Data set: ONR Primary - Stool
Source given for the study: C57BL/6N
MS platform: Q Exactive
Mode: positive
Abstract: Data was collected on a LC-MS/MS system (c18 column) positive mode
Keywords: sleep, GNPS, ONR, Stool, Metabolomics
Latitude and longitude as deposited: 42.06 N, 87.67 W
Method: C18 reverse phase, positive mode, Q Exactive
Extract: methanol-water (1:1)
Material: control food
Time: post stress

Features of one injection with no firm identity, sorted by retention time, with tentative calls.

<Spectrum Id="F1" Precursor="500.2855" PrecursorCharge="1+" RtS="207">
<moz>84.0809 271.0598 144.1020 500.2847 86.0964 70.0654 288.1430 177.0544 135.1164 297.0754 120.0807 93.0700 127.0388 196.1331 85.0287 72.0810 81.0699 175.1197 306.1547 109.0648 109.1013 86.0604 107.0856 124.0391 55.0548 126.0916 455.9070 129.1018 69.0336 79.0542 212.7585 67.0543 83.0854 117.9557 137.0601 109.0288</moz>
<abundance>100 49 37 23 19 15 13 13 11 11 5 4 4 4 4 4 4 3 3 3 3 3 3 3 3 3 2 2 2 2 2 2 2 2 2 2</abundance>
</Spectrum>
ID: Candidate ion formulas, none certain: C25H42NO9+ 0.77. Assuming C25H42NO9+: fragments: 288.1430 C13H22NO6+, 271.0598 C15H11O5+, 196.1331 C11H18NO2+, 177.0544 C10H9O3+, 135.1164 C10H15+, 127.0388 C6H7O3+, 93.0700 C7H9+, 85.0287 C4H5O2+.

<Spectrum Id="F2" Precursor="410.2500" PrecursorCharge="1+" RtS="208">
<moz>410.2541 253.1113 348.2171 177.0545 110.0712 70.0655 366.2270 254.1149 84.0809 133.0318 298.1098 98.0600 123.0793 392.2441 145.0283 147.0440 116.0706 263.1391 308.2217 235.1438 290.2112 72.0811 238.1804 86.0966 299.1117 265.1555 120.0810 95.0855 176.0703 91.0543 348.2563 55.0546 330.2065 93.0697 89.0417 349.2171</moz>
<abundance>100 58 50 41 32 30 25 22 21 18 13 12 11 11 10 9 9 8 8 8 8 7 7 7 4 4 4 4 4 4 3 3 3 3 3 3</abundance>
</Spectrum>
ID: By mass alone: 120.0810 C8H10N+, 116.0706 C5H10NO2+, 110.0712 C5H8N3+, 98.0600 C5H8NO+, 95.0855 C7H11+, 93.0697 C7H9+, 91.0543 C7H7+, 86.0966 C5H12N+, 84.0809 C5H10N+, 72.0811 C4H10N+, 70.0655 C4H8N+, 55.0546 C4H7+.

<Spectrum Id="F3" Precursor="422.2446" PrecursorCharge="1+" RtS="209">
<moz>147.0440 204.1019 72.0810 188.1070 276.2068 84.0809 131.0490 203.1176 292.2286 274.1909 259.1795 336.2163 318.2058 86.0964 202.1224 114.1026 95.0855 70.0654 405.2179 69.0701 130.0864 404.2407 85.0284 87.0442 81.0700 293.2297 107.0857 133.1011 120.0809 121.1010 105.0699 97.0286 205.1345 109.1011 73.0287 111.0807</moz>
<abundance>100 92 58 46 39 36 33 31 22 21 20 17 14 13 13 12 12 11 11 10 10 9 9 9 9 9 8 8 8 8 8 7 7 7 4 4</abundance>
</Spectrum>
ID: Neutral losses: NH3 to 405.2179. By mass alone: 133.1011 C10H13+, 130.0864 C6H12NO2+, 121.1010 C9H13+, 120.0809 C8H10N+, 114.1026 C5H12N3+, 109.1011 C8H13+, 107.0857 C8H11+, 105.0699 C8H9+, 97.0286 C5H5O2+, 95.0855 C7H11+, 87.0442 C4H7O2+, 86.0964 C5H12N+, 85.0284 C4H5O2+, 84.0809 C5H10N+, 81.0700 C6H9+, 72.0810 C4H10N+, 70.0654 C4H8N+, 69.0701 C5H9+. Candidate ion formulas, none certain: C25H32N3O3+ 0.29.
